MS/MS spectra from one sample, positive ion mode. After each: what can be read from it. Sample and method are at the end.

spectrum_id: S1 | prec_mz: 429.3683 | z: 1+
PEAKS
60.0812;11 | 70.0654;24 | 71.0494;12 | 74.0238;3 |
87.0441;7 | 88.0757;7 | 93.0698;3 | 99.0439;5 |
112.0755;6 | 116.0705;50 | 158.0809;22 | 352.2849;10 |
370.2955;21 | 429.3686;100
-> Best ion formula, uncertain: C24H49N2O4+. Retention time: 3.8 min.
Assigned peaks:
- 60.0812 = C3H10N+
- 70.0654 = C4H8N+
- 71.0494 = C4H7O+
- 74.0238 = C2H4NO2+
- 87.0441 = C4H7O2+
- 88.0757 = C4H10NO+
- 93.0698 = C7H9+
- 99.0439 = C5H7O2+
- 112.0755 = C6H10NO+
- 116.0705 = C5H10NO2+
- 158.0809 = C7H12NO3+
- 352.2849 = C21H38NO3+ (loss of C3H11NO)
- 370.2955 = C21H40NO4+ (loss of C3H9N)
- 429.3686 = C24H49N2O4+ precursor

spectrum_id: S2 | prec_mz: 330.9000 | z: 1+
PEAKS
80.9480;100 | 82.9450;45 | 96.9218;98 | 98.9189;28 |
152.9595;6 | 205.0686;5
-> Likely inorganic or metal-containing ion. Retention time: 0.3 min.

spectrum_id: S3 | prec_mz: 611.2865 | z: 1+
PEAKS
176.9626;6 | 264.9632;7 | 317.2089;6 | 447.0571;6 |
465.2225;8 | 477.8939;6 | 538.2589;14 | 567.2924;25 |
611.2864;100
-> The ion is C35H39N4O6+. A better scan would help confirm this. Retention time: 4.5 min.

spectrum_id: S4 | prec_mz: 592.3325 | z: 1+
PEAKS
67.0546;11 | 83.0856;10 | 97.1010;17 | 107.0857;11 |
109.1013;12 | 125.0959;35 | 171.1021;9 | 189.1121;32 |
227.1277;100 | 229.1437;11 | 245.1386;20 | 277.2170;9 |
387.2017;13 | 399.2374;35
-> Best ion formula, uncertain: C28H50NO12+. Retention time: 3.6 min.
Assigned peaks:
- 67.0546 = C5H7+
- 83.0856 = C6H11+
- 97.1010 = C7H13+
- 107.0857 = C8H11+
- 109.1013 = C8H13+
- 125.0959 = C8H13O+
- 171.1021 = C9H15O3+
- 189.1121 = C9H17O4+
- 227.1277 = C12H19O4+
- 229.1437 = C12H21O4+
- 245.1386 = C12H21O5+
- 277.2170 = C18H29O2+
- 387.2017 = C19H31O8+
- 399.2374 = C21H35O7+ (loss of C7H15NO5)

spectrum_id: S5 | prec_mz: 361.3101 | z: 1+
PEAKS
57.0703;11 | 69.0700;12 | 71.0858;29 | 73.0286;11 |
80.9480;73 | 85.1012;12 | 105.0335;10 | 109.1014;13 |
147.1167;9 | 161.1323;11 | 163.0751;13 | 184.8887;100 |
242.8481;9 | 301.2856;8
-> The ion is C24H41O2+. A better scan would help confirm this. Some main peaks are unassigned, so the spectrum may be mixed. Retention time: 5.6 min.

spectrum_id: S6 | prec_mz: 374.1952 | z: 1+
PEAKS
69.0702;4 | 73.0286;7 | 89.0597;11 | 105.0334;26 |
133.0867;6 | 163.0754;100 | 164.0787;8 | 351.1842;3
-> C21H28NO5+; most likely C21H24O5 as [M+NH4]+. No structure assigned. Likely class: Benzene and substituted derivatives. Retention time: 4.5 min.
Chance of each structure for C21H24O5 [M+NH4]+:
- CC(COC(C)C(C)OC(=O)c1ccccc1)OC(=O)c1ccccc1 (in silico) (0.16)
- not listed (0.84)
Assigned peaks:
- 73.0286 = C3H5O2+
- 105.0334 = C7H5O+
- 163.0754 = C10H11O2+

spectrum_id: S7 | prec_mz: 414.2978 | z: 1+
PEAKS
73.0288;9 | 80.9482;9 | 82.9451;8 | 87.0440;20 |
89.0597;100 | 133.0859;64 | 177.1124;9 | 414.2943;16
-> Ranked ion formulas (unconfirmed): C19H45NO6P+ 0.65. If C19H45NO6P+: fragment formulas: 133.0859 C6H13O3+, 89.0597 C4H9O2+, 87.0440 C4H7O2+, 73.0288 C3H5O2+. Retention time: 5.5 min.

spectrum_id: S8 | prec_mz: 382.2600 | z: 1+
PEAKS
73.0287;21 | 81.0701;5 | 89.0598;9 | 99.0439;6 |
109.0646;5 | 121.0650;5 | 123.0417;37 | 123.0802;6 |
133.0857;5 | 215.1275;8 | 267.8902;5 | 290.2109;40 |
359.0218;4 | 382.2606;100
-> Best ion formula, uncertain: C21H36NO5+. A better scan would help confirm this. Retention time: 2.6 min.
Assigned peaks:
- 73.0287 = C3H5O2+
- 81.0701 = C6H9+
- 99.0439 = C5H7O2+
- 109.0646 = C7H9O+
- 121.0650 = C8H9O+
- 123.0802 = C8H11O+
- 215.1275 = C11H19O4+ (loss of C10H17NO)
- 290.2109 = C18H28NO2+ (loss of C3H8O3)
- 382.2606 = C21H36NO5+ precursor

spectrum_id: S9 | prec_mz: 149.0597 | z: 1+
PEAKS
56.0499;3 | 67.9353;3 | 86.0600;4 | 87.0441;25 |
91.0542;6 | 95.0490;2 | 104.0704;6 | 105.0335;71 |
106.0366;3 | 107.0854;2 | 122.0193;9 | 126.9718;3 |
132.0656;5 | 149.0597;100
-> C9H9O2+; most likely C9H8O2 as [M+H]+. No structure assigned. Retention time: 2.9 min.
Chance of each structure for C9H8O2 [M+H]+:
- Vinyl benzoate, C=COC(=O)c1ccccc1 (0.13)
- not listed (0.87)
Assigned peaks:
- 91.0542 = C7H7+ (loss of C2H2O2)
- 105.0335 = C7H5O+ (loss of C2H4O)
- 149.0597 = C9H9O2+ precursor

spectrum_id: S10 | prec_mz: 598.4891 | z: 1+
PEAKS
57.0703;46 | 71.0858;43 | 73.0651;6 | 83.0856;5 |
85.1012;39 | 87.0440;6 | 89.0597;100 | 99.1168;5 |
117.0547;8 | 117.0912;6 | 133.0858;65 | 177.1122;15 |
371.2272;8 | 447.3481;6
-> Tentatively CCCCCCCCCCCCCCCOCCOCCOCCOCCOCCOCCOCCOCCO or a related isomer (C31H64O9, [M+NH4]+). Retention time: 5.2 min.
Chance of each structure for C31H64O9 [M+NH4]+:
- CCCCCCCCCCCCCCCOCCOCCOCCOCCOCCOCCOCCOCCO (0.65)
- not listed (0.35)
Assigned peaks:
- 57.0703 = C4H9+
- 71.0858 = C5H11+
- 73.0651 = C4H9O+
- 83.0856 = C6H11+
- 85.1012 = C6H13+
- 87.0440 = C4H7O2+
- 99.1168 = C7H15+
- 117.0547 = C5H9O3+
- 117.0912 = C6H13O2+
- 371.2272 = C16H35O9+

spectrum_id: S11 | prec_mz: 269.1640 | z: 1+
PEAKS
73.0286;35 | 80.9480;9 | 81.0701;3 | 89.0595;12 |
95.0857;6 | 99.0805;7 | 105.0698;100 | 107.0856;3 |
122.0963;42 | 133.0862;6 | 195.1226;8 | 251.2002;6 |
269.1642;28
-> [M+H]+ of C17H20N2O; probably 1,3-Diphenethylurea, O=C(NCCc1ccccc1)NCCc1ccccc1 or a near isomer. Retention time: 3.5 min.
Chance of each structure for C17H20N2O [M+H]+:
- 1,3-Diphenethylurea, O=C(NCCc1ccccc1)NCCc1ccccc1 (0.43)
- not listed (0.57)
Assigned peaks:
- 95.0857 = C7H11+ (loss of C10H10N2O)
- 99.0805 = C6H11O+ (loss of C11H10N2)
- 105.0698 = C8H9+ (loss of C9H12N2O)
- 122.0963 = C8H12N+ (loss of C9H9NO)
- 269.1642 = C17H21N2O+ precursor

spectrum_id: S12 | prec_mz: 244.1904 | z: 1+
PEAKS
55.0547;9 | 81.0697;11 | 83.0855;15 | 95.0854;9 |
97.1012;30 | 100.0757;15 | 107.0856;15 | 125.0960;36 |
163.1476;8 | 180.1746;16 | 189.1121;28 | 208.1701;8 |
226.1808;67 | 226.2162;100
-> C13H26NO3+; most likely C13H25NO3 as [M+H]+. No structure assigned. Retention time: 3.0 min.
Chance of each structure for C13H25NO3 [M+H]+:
- 13-amino-13-oxotridecanoic acid, NC(=O)CCCCCCCCCCCC(=O)O (in silico) (0.09)
- N-Undecanoylglycine, CCCCCCCCCCC(=O)NCC(=O)O (0.05)
- not listed (0.86)
Assigned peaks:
- 55.0547 = C4H7+ (loss of C9H19NO3)
- 81.0697 = C6H9+ (loss of C7H17NO3)
- 83.0855 = C6H11+ (loss of C7H15NO3)
- 95.0854 = C7H11+ (loss of C6H15NO3)
- 97.1012 = C7H13+ (loss of C6H13NO3)
- 100.0757 = C5H10NO+ (loss of C8H16O2)
- 107.0856 = C8H11+ (loss of C5H15NO3)
- 125.0960 = C8H13O+ (loss of C5H13NO2)
- 163.1476 = C12H19+ (loss of CH7NO3)
- 180.1746 = C12H22N+ (loss of CH2O2 + H2O)
- 208.1701 = C13H22NO+ (loss of 2 H2O)
- 226.1808 = C13H24NO2+ (loss of H2O)

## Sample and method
Source given for the study: environmental samples
Acquired on: Q Exactive
Preparation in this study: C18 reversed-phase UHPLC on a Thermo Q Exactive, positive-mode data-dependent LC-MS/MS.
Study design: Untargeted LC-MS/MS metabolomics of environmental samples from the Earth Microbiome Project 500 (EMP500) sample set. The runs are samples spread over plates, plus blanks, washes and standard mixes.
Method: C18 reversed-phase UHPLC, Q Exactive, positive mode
Data set: EMP 500 Metabolomics
MassIVE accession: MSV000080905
